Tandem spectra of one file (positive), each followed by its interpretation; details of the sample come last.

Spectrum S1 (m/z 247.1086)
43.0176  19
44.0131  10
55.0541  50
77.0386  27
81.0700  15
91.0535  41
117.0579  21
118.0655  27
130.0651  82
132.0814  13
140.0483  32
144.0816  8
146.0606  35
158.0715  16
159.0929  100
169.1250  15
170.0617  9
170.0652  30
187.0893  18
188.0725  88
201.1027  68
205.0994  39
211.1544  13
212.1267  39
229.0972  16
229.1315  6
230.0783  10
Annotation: [M+H]+ of C13H14N2O3, probably N-Acetyltryptophan, CC(=O)NC(Cc1c[nH]c2ccccc12)C(=O)O. Class: Carboxylic acids and derivatives. (p = 0.82).
Possible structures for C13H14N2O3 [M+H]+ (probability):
- 82% N-Acetyltryptophan, CC(=O)NC(Cc1c[nH]c2ccccc12)C(=O)O
- 18% none of these
Peaks:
- 43.0176: C2H3O+
- 44.0131: CH2NO+
- 55.0541: C4H7+
- 77.0386: C6H5+ phenyl
- 81.0700: C6H9+
- 91.0535: C7H7+
- 117.0579: C8H7N+•
- 118.0655: C8H8N+
- 130.0651: C9H8N+ indolylmethyl (quinolinium)
- 132.0814: C9H10N+
- 144.0816: C10H10N+
- 146.0606: C9H8NO+
- 201.1027: C12H13N2O+ (loss of CH2O2)
- 229.0972: C13H13N2O2+ (loss of H2O)

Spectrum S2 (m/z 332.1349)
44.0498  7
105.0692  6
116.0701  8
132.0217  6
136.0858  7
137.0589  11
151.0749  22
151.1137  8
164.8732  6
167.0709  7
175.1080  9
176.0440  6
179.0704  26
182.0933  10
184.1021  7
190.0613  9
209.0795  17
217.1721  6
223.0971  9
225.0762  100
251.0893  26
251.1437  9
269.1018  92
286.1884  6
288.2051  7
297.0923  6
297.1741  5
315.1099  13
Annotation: Tentative formulas, best first: C14H22NO8+, score 0.17. Low-mass fragments fit 44.0498 C2H6N+.

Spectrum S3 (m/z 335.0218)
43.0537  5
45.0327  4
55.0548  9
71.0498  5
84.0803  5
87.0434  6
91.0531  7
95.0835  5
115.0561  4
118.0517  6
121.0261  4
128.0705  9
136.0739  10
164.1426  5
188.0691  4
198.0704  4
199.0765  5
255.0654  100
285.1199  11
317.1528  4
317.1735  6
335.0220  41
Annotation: Losses from the precursor: SO3 to 255.0654. Low-mass fragments fit 128.0705 C6H10NO2+.

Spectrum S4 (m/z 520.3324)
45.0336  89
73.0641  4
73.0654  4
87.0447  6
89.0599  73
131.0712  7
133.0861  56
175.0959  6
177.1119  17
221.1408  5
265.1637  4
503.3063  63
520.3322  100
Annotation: [M+NH4]+ of C22H46O12, probably undecaethylene glycol, OCCOCCOCCOCCOCCOCCOCCOCCOCCOCCOCCO. Class: Organooxygen compounds. (p = 0.87).
Possible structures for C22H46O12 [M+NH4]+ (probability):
- 87% undecaethylene glycol, OCCOCCOCCOCCOCCOCCOCCOCCOCCOCCOCCO
- 13% none of these
Peaks:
- 45.0336: C2H5O+
- 73.0641: C4H9O+
- 73.0654: C4H9O+
- 87.0447: C4H7O2+
- 89.0599: C4H9O2+
- 131.0712: C6H11O3+
- 133.0861: C6H13O3+
- 175.0959: C8H15O4+
- 177.1119: C8H17O4+
- 265.1637: C12H25O6+
- 503.3063: C22H47O12+ (loss of NH3)
- 520.3322: precursor

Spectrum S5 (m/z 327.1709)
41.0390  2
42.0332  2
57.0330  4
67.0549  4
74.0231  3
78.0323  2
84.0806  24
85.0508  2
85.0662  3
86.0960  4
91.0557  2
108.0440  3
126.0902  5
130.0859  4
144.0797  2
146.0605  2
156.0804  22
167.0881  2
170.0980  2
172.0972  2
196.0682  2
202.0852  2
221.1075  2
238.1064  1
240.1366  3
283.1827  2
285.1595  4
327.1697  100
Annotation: Tentative formulas, best first: C19H23N2O3+, score 0.34. Losses from the precursor: C2H2O to 285.1595. Low-mass fragments fit 156.0804 C11H10N+, 130.0859 C6H12NO2+, 108.0440 C6H6NO+, 86.0960 C5H12N+, 84.0806 C5H10N+, 57.0330 C3H5O+, 41.0390 C3H5+.

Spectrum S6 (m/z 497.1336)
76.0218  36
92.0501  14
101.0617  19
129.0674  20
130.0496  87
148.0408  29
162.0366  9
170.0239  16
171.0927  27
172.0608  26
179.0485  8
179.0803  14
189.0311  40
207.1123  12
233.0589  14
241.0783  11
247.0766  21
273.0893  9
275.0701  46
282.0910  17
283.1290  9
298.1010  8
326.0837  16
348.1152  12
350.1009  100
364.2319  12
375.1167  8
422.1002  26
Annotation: Low-mass fragments fit 172.0608 C7H10NO4+, 130.0496 C5H8NO3+.

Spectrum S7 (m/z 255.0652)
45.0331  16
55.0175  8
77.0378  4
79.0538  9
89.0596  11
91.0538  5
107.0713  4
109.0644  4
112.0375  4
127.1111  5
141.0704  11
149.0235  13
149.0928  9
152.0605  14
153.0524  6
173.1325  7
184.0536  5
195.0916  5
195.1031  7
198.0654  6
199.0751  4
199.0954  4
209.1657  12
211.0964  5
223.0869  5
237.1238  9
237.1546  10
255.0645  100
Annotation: Ion formula C15H11O4+; adduct and structure open.

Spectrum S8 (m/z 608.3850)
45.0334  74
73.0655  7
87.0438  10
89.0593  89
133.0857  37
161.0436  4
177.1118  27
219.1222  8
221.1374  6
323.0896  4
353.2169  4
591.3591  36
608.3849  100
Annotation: [M+NH4]+ of C26H54O14, probably HO-PEG13-OH, OCCOCCOCCOCCOCCOCCOCCOCCOCCOCCOCCOCCOCCO. (p = 0.79).
Possible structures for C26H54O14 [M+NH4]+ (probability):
- 79% HO-PEG13-OH, OCCOCCOCCOCCOCCOCCOCCOCCOCCOCCOCCOCCOCCO
- 21% none of these
Peaks:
- 45.0334: C2H5O+
- 73.0655: C4H9O+
- 87.0438: C4H7O2+
- 89.0593: C4H9O2+
- 133.0857: C6H13O3+
- 161.0436: C6H9O5+
- 177.1118: C8H17O4+
- 219.1222: C10H19O5+
- 221.1374: C10H21O5+
- 591.3591: C26H55O14+ (loss of NH3)
- 608.3849: precursor

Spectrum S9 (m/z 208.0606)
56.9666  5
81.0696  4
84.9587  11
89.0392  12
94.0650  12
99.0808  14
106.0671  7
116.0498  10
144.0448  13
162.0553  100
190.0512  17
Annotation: C10H10NO4+; most likely C10H9NO4 as [M+H]+. No structure assigned. The call may need more than this one scan. (p = 0.70).
Possible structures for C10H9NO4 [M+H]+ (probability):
- 10% 2-(7-hydroxy-2-oxo-1,3-dihydroindol-3-yl)acetic acid, O=C(O)CC1C(=O)Nc2c(O)cccc21
- 3% 2-(6-hydroxy-2-oxo-1,3-dihydroindol-3-yl)acetic acid, O=C(O)CC1C(=O)Nc2cc(O)ccc21
- 87% none of these
Peaks:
- 89.0392: C7H5+
- 94.0650: C6H8N+
- 116.0498: C8H6N+ (loss of C2H4O4)
- 144.0448: C9H6NO+ (loss of CH2O2 + H2O)
- 162.0553: C9H8NO2+ (loss of CH2O2)

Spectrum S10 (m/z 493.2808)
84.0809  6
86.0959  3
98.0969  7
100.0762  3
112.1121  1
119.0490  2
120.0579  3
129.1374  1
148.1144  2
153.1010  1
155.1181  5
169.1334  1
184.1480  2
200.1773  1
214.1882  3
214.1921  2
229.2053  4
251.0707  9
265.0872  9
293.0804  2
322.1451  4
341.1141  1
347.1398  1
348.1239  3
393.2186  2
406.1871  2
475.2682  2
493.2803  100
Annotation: C28H37N4O4+; most likely C28H36N4O4 as [M+H]+. No structure assigned. (p = 0.94).
Possible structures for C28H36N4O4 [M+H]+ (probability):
- 28% O=C1C2c3cc(ccc3OC2c2ccc(O)cc2)C2CC(O)=NCCCN1CCCCNCCCN2
- 17% O=C1CC2NCCCNCCCCN(CCCN1)C(=O)C=Cc1ccc(O)c(c1)Oc1ccc2cc1
- 5% O=C1CC2NCCCCNCCCN(CCCN1)C(=O)C1c3cc2ccc3OC1c1ccc(O)cc1
- 4% O=C1CC2NCCCNCCCCN(CCCN1)C(=O)C1c3c(cccc32)OC1c1ccc(O)cc1
- 46% none of these
Peaks:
- 84.0809: C5H10N+
- 86.0959: C5H12N+
- 98.0969: C6H12N+
- 100.0762: C5H10NO+
- 112.1121: C7H14N+
- 119.0490: C8H7O+
- 120.0579: C8H8O+•
- 155.1181: C8H15N2O+
- 169.1334: C9H17N2O+
- 214.1921: C11H24N3O+
- 251.0707: C16H11O3+
- 293.0804: C18H13O4+
- 347.1398: C21H19N2O3+
- 348.1239: C21H18NO4+
- 493.2803: precursor

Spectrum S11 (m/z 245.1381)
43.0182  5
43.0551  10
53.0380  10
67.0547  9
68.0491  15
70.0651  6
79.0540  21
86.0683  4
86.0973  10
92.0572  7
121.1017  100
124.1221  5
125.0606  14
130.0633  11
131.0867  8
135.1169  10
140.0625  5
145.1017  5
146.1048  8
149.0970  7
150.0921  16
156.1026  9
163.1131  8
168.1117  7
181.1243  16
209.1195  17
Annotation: Low-mass fragments fit 135.1169 C10H15+, 79.0540 C6H7+, 70.0651 C4H8N+, 68.0491 C4H6N+, 67.0547 C5H7+, 43.0182 C2H3O+.

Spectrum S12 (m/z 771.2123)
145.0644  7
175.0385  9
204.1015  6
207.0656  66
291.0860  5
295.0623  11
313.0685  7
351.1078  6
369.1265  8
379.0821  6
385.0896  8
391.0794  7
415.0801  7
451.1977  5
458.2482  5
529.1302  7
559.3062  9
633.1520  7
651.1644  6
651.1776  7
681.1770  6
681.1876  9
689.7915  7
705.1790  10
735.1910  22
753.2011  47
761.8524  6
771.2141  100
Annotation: Losses from the precursor: H2O to 753.2011, 2 H2O to 735.1910. Low-mass fragments fit 145.0644 C10H9O+.

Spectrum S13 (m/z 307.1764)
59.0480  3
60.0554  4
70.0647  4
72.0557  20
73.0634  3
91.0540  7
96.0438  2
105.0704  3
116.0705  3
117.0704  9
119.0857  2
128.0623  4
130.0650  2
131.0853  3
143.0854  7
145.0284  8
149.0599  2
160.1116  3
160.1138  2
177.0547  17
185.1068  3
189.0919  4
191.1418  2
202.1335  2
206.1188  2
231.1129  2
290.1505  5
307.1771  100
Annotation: Tentatively Feruloyl agmatine, COc1cc(C=CC(=O)NCCCCNC(=N)N)ccc1O or a related isomer (C15H22N4O3, [M+H]+). The call may need more than this one scan. (p = 0.60).
Possible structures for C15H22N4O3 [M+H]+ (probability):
- 42% Feruloyl agmatine, COc1cc(C=CC(=O)NCCCCNC(=N)N)ccc1O
- 4% COc1cc(C=CC(=O)NC(N)=NCCCCN)ccc1O
- 54% none of these
Peaks:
- 70.0647: C4H8N+
- 91.0540: C7H7+
- 96.0438: C5H6NO+
- 105.0704: C8H9+
- 116.0705: C5H10NO2+
- 117.0704: C9H9+
- 119.0857: C9H11+
- 128.0623: C10H8+•
- 130.0650: C9H8N+
- 131.0853: C10H11+
- 143.0854: C11H11+
- 145.0284: C9H5O2+
- 149.0599: C9H9O2+
- 160.1116: C11H14N+
- 177.0547: C10H9O3+
- 185.1068: C12H13N2+
- 189.0919: C12H13O2+
- 191.1418: C11H17N3+•
- 202.1335: C12H16N3+
- 231.1129: C13H15N2O2+ (loss of C2H8N2O)
- 290.1505: C15H20N3O3+ (loss of NH3)
- 307.1771: precursor

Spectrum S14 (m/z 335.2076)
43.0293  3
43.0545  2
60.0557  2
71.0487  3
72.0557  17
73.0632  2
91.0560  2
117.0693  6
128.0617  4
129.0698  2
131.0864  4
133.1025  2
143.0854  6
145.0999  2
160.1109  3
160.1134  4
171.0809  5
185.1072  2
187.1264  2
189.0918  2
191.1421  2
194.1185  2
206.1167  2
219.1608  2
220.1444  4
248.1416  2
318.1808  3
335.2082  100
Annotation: C17H27N4O3+; most likely C17H26N4O3 as [M+H]+. No structure assigned. (p = 0.74).
Peaks:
- 43.0545: C3H7+
- 71.0487: C4H7O+
- 117.0693: C9H9+
- 128.0617: C10H8+•
- 129.0698: C10H9+
- 131.0864: C10H11+
- 143.0854: C11H11+
- 171.0809: C12H11O+
- 185.1072: C12H13N2+
- 189.0918: C12H13O2+
- 194.1185: C11H16NO2+
- 206.1167: C12H16NO2+
- 219.1608: C12H19N4+
- 220.1444: C12H18N3O+
- 248.1416: C15H20O3+•
- 318.1808: C17H24N3O3+ (loss of NH3)
- 335.2082: precursor

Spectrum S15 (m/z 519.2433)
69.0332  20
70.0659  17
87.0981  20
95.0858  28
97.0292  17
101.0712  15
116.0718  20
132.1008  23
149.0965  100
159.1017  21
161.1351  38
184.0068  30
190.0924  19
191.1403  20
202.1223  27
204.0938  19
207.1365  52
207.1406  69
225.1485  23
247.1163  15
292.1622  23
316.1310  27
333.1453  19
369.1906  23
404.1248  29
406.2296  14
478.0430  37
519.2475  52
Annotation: Low-mass fragments fit 159.1017 C8H15O3+, 149.0965 C10H13O+, 101.0712 C4H9N2O+, 95.0858 C7H11+, 69.0332 C4H5O+.

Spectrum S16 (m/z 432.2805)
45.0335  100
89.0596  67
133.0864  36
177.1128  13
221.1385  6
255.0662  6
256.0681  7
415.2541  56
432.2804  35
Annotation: [M+NH4]+ of C18H38O10, probably Nonaethylene glycol, OCCOCCOCCOCCOCCOCCOCCOCCOCCO. (p = 0.76).
Possible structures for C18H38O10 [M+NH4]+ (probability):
- 76% Nonaethylene glycol, OCCOCCOCCOCCOCCOCCOCCOCCOCCO
- 24% none of these
Peaks:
- 45.0335: C2H5O+
- 89.0596: C4H9O2+
- 133.0864: C6H13O3+
- 177.1128: C8H17O4+
- 221.1385: C10H21O5+
- 415.2541: C18H39O10+ (loss of NH3)
- 432.2804: precursor

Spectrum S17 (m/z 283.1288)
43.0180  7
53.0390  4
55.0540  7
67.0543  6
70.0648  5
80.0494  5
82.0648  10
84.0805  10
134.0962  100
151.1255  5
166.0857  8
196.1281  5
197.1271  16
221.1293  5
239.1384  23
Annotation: Best ion formula, uncertain: C13H19N2O5+. (p = 0.83).
Peaks:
- 43.0180: C2H3O+
- 53.0390: C4H5+
- 55.0540: C4H7+
- 67.0543: C5H7+
- 70.0648: C4H8N+
- 80.0494: C5H6N+
- 82.0648: C5H8N+
- 84.0805: C5H10N+
- 134.0962: C9H12N+
- 166.0857: C9H12NO2+
- 221.1293: C12H17N2O2+ (loss of CH2O3)
- 239.1384: C12H19N2O3+ (loss of CO2)

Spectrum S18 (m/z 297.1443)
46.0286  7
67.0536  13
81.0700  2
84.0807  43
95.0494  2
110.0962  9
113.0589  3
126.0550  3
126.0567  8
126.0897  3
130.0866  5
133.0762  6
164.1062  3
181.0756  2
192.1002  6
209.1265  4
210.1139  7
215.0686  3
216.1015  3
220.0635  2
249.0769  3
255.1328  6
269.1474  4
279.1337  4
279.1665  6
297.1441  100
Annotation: Best ion formula, uncertain: C14H21N2O5+. Class: Carboxylic acids and derivatives. (p = 0.55).
Peaks:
- 46.0286: CH4NO+
- 67.0536: C5H7+
- 81.0700: C6H9+
- 84.0807: C5H10N+
- 95.0494: C6H7O+
- 110.0962: C7H12N+
- 113.0589: C6H9O2+
- 126.0550: C6H8NO2+
- 130.0866: C6H12NO2+
- 133.0762: C8H9N2+
- 164.1062: C10H14NO+
- 181.0756: C12H9N2+
- 216.1015: C13H14NO2+ (loss of CH7NO3)
- 279.1337: C14H19N2O4+ (loss of H2O)
- 297.1441: precursor

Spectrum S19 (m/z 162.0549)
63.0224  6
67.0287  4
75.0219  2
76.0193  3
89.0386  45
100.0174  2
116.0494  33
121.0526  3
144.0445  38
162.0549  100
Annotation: [M+H]+ of C9H7NO2; best candidate, uncertain: 2,4-Quinolinediol, Oc1cc(O)c2ccccc2n1. Class: Quinolines and derivatives. (p = 0.61).
Possible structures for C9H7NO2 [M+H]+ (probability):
- 61% 2,4-Quinolinediol, Oc1cc(O)c2ccccc2n1
- 4% 2,8-Quinolinediol, O=c1ccc2cccc(O)c2[nH]1
- 35% none of these
Peaks:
- 63.0224: C5H3+ (loss of C4H5NO2)
- 89.0386: C7H5+ (loss of C2H3NO2)
- 116.0494: C8H6N+ (loss of CH2O2)
- 144.0445: C9H6NO+ (loss of H2O)
- 162.0549: precursor
